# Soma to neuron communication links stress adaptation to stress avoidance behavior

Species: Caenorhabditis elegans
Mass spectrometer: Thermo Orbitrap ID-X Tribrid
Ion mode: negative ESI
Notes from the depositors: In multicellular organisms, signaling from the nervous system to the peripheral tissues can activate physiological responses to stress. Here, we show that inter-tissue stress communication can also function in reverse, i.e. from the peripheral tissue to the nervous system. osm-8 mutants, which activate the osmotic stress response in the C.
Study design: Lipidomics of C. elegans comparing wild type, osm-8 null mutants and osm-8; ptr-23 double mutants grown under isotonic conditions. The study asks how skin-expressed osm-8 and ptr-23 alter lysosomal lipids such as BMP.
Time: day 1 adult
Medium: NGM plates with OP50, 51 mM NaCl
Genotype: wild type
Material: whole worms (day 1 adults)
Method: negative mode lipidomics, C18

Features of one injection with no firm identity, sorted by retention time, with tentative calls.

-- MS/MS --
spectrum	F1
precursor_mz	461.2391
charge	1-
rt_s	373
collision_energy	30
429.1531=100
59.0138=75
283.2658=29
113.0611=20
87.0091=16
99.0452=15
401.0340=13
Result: Ion formula probably C22H37O10-. This scan alone may not settle the call. The spectrum may be mixed.

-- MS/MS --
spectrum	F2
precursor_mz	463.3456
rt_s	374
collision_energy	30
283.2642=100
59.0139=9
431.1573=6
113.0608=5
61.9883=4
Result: Tentative formulas, best first: C25H51O5S- (score 0.15, explains 77%); C27H48N2O2P- (score 0.12, explains 77%).

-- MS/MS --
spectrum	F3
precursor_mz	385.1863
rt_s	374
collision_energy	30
59.0139=100 = C2H3O2-
385.1898=45 = C19H29O8- precursor
299.3253=32
Result: Ion formula probably C19H29O8-. This scan alone may not settle the call. (p = 0.83) The spectrum may be mixed.

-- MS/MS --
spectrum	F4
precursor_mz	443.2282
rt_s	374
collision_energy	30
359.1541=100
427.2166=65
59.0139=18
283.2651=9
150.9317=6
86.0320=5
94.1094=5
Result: Ion formula probably C22H35O9-. This ion alone may not settle the call. Much of the strong signal is not assigned to this ion. The spectrum may be mixed.

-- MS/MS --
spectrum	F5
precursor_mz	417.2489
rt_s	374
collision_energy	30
59.0139=100 = C2H3O2-
87.0092=18 = C3H3O3-
191.8681=11
361.0575=11
236.9896=10
305.6737=10
252.7147=9
Result: Ion formula probably C21H37O8-. (p = 0.65) The spectrum may be mixed.

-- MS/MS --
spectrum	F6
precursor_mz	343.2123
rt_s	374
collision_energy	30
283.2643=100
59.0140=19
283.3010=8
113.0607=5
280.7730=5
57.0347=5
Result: Ion formula probably C18H31O6-. This scan alone may not settle the call. Much of the strong signal is not assigned to this ion. The spectrum may be mixed.

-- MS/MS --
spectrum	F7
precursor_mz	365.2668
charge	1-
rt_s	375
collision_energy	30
283.2642=100 = C18H35O2- (loss of C2H3NaO2)
365.2674=15 = C20H38NaO4- precursor
59.0138=9 = C2H3O2-
Result: Ion formula probably C20H38NaO4-. This ion alone may not settle the call. (p = 0.80)

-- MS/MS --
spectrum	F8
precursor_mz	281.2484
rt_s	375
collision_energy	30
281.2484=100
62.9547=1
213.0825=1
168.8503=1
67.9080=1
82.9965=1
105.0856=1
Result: Ion formula probably C18H33O2-. Possibly formed in the source.

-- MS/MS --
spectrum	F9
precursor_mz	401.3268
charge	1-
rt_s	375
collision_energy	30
59.0138=100 = C2H3O2-
Result: Ion formula probably C23H45O5-. This scan alone may not settle the call. (p = 0.88)

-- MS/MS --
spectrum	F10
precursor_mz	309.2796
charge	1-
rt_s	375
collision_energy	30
309.2799=100 = C20H37O2- precursor
221.1901=1 = C15H25O- (loss of C5H12O)
144.1831=1
Result: Ion formula probably C20H37O2-. This scan alone may not settle the call. (p = 0.79)

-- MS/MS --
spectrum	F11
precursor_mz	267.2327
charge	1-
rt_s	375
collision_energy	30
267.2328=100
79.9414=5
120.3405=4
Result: The ion is C17H31O2-. This scan alone may not settle the call.

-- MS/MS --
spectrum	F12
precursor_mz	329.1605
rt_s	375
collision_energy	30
329.1598=100 = C16H25O7- precursor
59.0138=99 = C2H3O2-
283.2646=75
143.0718=57 = C7H11O3-
87.0090=55 = C3H3O3-
57.0345=22 = C3H5O-
82.9043=21
255.8681=21
127.0408=19 = C6H7O3-
Result: Ion formula probably C16H25O7-. This scan alone may not settle the call. (p = 0.88)

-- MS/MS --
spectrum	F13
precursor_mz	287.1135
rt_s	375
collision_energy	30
59.0138=100 = C2H3O2-
287.1137=26 = C13H19O7- precursor
87.0085=13 = C3H3O3-
203.9730=13
99.0452=9 = C5H7O2-
227.9742=7
Result: Ion formula probably C13H19O7-. (p = 0.56)

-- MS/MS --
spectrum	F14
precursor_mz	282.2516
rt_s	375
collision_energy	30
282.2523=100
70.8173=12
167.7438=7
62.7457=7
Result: Ion formula probably C18H33O2-. What was isolated is the M+1 isotope of that ion.

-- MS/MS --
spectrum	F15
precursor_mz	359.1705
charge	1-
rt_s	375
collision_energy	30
59.0137=100 = C2H3O2-
87.0088=39 = C3H3O3-
66.6816=16
164.8528=14
59.2000=14
Result: The ion is C17H27O8-. (p = 0.97)

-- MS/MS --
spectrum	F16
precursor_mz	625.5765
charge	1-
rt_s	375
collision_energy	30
283.2640=100 = C18H35O2-
284.2705=5
Result: Ion formula probably C39H77O5-. This scan alone may not settle the call. (p = 0.80)

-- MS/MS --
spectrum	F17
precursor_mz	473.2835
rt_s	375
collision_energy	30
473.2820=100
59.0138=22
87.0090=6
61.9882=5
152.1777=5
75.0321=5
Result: Tentative formulas, best first: C27H41N2O3S- (score 0.68, explains 83%). If C27H41N2O3S-: fragments: 87.0090 C3H3O3-, 59.0138 C2H3O2-. The spectrum may be mixed.

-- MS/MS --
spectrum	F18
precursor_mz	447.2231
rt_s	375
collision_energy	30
283.2642=100
365.2670=68
141.0168=42
59.0139=42 = C2H3O2-
87.0087=8 = C3H3O3-
246.2704=7
163.0413=6
Result: Ion formula probably C21H35O10-. This ion alone may not settle the call. (p = 0.76) The spectrum may be mixed.

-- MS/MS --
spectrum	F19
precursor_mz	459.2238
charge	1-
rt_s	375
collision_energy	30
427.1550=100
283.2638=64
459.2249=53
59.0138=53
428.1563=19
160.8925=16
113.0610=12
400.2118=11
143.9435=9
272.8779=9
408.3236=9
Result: No annotation.

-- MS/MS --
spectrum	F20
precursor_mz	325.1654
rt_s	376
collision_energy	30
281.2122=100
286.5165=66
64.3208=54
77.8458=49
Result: Ion formula probably C17H25O6-. This ion alone may not settle the call. The spectrum may be mixed.

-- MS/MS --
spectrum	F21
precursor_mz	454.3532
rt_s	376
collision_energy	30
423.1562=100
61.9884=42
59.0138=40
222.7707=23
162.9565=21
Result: Ion formula probably C26H48NO5-. This scan alone may not settle the call. Much of the strong signal is not assigned to this ion.

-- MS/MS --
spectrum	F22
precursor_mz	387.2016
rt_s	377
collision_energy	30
59.0138=100 = C2H3O2-
387.2002=71 = C19H31O8- precursor
99.0445=32 = C5H7O2-
87.0091=31 = C3H3O3-
143.0711=31 = C7H11O3-
112.0158=22 = C5H4O3-•
104.9774=22
52.9638=20
104.9677=20
87.0597=19
Result: Ion formula probably C19H31O8-. This scan alone may not settle the call. (p = 0.88)

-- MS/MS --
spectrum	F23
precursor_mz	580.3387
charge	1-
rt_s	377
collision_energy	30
580.3379=100 = C33H46N3O6- precursor
346.1780=25 = C18H24N3O4-
359.1864=25 = C21H27O5-
221.1558=11
61.9882=10
220.1463=10 = C12H18N3O-
128.0104=7 = C3H2N3O3-
360.1927=7
362.1720=7 = C18H24N3O5-
448.9521=6
305.9951=5
100.8518=5
535.4180=5
Result: Ion formula probably C33H46N3O6-. (p = 0.81)

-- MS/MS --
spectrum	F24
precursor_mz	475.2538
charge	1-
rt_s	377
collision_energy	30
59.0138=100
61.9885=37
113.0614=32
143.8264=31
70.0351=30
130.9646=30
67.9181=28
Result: Ion formula probably C23H39O10-. This scan alone may not settle the call.

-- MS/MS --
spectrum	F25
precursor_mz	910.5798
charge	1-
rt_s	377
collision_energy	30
295.2642=100 = C19H35O2-
315.1957=29 = C20H27O3-
271.2064=12 = C19H27O-
168.0435=11 = C4H11NO4P-
287.1667=11
790.5087=11
520.3464=8
152.9958=8 = C3H6O5P-
884.5750=6
224.0701=5 = C7H15NO5P-
301.8043=5
Result: C49H85NO12P-; most likely C48H84NO10P as [M+HCOO]-. No structure assigned. (p = 0.75).
Ranked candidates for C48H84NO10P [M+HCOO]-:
  CCCCCCCCC=CCCCCCCCCCC(=O)OCC(COP(=O)([O-])OCC[N+](C)(C)C)OC(=O)CCCC=CCC1C=CC(=O)C1C=CC(O)CCCCC, p=0.18
  CCCCCCCCC=CCCCCCCCCCC(=O)OC(COC(=O)CCCC=CCC1C=CC(=O)C1C=CC(O)CCCCC)COP(=O)([O-])OCC[N+](C)(C)C, p=0.11
  other, p=0.71

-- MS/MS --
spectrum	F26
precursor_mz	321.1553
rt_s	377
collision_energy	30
59.0138=100 = C2H3O2-
113.0612=49 = C6H9O2-
57.0348=41 = C3H5O-
71.9608=36
63.9875=31
Result: Ion formula probably C14H25O8-. (p = 0.89)

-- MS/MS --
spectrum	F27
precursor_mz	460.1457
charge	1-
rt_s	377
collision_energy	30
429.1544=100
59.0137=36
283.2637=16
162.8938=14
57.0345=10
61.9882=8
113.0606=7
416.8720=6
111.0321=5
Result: Unknown. The spectrum may be mixed.

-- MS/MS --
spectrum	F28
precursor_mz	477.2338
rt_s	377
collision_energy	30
59.0139=100 = C2H3O2-
61.9884=46
97.0664=43 = C6H9O-
113.0608=38 = C6H9O2-
99.0456=31 = C5H7O2-
218.0461=29
57.0346=24 = C3H5O-
184.8128=23
343.1141=23
Result: Ion formula probably C22H37O11-. (p = 0.86)

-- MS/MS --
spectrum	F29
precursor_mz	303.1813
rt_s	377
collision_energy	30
59.0138=100 = C2H3O2-
87.0086=52 = C3H3O3-
97.0657=32 = C6H9O-
185.0814=21 = C9H13O4-
87.0450=21 = C4H7O2-
Result: The ion is C15H27O6-. This scan alone may not settle the call. (p = 0.97) The spectrum may be mixed.
